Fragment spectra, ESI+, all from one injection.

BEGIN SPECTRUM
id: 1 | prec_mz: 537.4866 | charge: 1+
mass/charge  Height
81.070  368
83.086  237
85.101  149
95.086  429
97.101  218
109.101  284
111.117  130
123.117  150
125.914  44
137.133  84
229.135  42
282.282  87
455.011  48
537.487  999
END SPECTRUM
Candidate ion formulas, none certain: C34H65O4+ (score 0.51, explains 82%); C32H66NaO4+ (score 0.09, explains 82%). Under C34H65O4+: fragment formulas: 137.133 C10H17+, 123.117 C9H15+, 111.117 C8H15+, 109.101 C8H13+, 97.101 C7H13+, 95.086 C7H11+, 85.101 C6H13+, 83.086 C6H11+, 81.070 C6H9+. It comes off at 395 s.

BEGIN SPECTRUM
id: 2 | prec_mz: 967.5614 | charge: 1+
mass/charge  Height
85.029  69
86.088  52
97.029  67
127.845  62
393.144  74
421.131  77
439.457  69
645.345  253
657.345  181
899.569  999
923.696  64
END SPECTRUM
Fragments with one fitting formula: 97.029 C5H5O2+, 85.029 C4H5O2+. It comes off at 380 s.

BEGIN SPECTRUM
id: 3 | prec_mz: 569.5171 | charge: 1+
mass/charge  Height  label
81.070  314  C6H9+
83.086  144  C6H11+
85.101  150  C6H13+
95.086  418  C7H11+
97.101  164  C7H13+
109.102  243  C8H13+
111.117  79  C8H15+
123.117  138  C9H15+
125.132  42  C9H17+
137.133  75  C10H17+
151.149  31
229.916  30
299.225  68
299.259  999  C18H35O3+
327.290  764  C20H39O3+
358.244  30
526.349  39
551.504  609  C35H67O4+ (loss of H2O)
END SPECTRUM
Tentative composition C35H69O5+. It comes off at 440 s.

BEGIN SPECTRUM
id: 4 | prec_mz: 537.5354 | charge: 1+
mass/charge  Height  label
254.249  16
281.296  257  C18H37N2+
282.279  999  C18H36NO+
299.306  188  C18H39N2O+
310.314  16
537.536  60  C34H69N2O2+ (precursor)
END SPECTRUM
Likely N-[2-(hexadecanoylamino)ethyl]hexadecanamide, CCCCCCCCCCCCCCCC(=O)NCCNC(=O)CCCCCCCCCCCCCCC or a close isomer (C34H68N2O2, [M+H]+). It comes off at 429 s.
Structure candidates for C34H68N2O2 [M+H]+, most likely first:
- N-[2-(hexadecanoylamino)ethyl]hexadecanamide, CCCCCCCCCCCCCCCC(=O)NCCNC(=O)CCCCCCCCCCCCCCC (0.73)
- 2-hexyl-N-[2-(2-hexyldecanoylamino)ethyl]decanamide, CCCCCCCCC(CCCCCC)C(=O)NCCNC(=O)C(CCCCCC)CCCCCCCC (0.04)
- none of these (0.23)

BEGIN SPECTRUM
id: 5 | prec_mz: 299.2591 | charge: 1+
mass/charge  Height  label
81.070  145  C6H9+
83.086  84  C6H11+
85.101  142  C6H13+
95.086  223  C7H11+
97.101  63  C7H13+
105.881  40
107.953  42
109.102  182  C8H13+ (loss of C10H22O3)
111.116  58  C8H15+ (loss of C10H20O3)
123.117  66  C9H15+ (loss of C9H20O3)
137.132  49  C10H17+ (loss of C8H18O3)
154.960  37
184.132  37
243.233  63  C15H31O2+ (loss of C3H4O)
293.018  36
299.259  999  C18H35O3+ (precursor)
END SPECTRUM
Tentatively the lipid MG 15:0 (C18H36O4, [M+H-H2O]+). It comes off at 410 s.

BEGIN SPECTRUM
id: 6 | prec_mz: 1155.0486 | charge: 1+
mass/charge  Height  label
81.070  126  C6H9+
83.086  81  C6H11+
85.101  52  C6H13+
91.905  21
95.086  159  C7H11+
97.101  87  C7H13+
109.101  110  C8H13+
111.117  55  C8H15+
123.117  75  C9H15+
137.133  33
151.148  25
191.945  14
243.232  14
245.823  14
271.263  29
299.258  999  C18H35O3+
327.290  884  C20H39O3+
528.700  16
551.504  740
669.462  19
814.751  17
827.196  15
END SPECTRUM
Tentative composition C70H140NO10+. It comes off at 438 s.

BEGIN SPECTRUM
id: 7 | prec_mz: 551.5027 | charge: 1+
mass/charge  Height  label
81.070  294  C6H9+
83.086  204  C6H11+
85.101  129  C6H13+
91.903  32
95.086  442  C7H11+
97.101  154  C7H13+
109.102  183  C8H13+
111.117  122  C8H15+
123.117  115  C9H15+
137.133  82  C10H17+
168.141  27
207.210  31
225.220  34
543.133  28
551.503  999  C35H67O4+ (precursor)
END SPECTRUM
Tentative composition C35H67O4+. It comes off at 442 s.

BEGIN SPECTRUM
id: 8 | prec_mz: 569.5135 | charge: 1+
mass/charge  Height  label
81.070  278  C6H9+
83.086  186  C6H11+
85.101  178  C6H13+
95.086  369  C7H11+
97.101  166  C7H13+
109.101  159  C8H13+
111.117  83  C8H15+
123.117  130  C9H15+
135.027  32
137.133  51  C10H17+
212.131  35
243.232  67  C15H31O2+
271.264  46  C17H35O2+
298.928  35
299.258  999  C18H35O3+
327.290  901  C20H39O3+
551.504  731  C35H67O4+ (loss of H2O)
END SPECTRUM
Tentative composition C35H69O5+. It comes off at 441 s.

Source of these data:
Species: Bacillus subtilis
MS platform: Q Exactive
Study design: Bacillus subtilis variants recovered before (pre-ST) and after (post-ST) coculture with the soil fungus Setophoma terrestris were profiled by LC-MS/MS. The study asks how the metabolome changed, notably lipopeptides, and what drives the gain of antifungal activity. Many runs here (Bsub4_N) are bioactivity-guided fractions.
Project: Bacillus-Fungus interaction IV
Keywords: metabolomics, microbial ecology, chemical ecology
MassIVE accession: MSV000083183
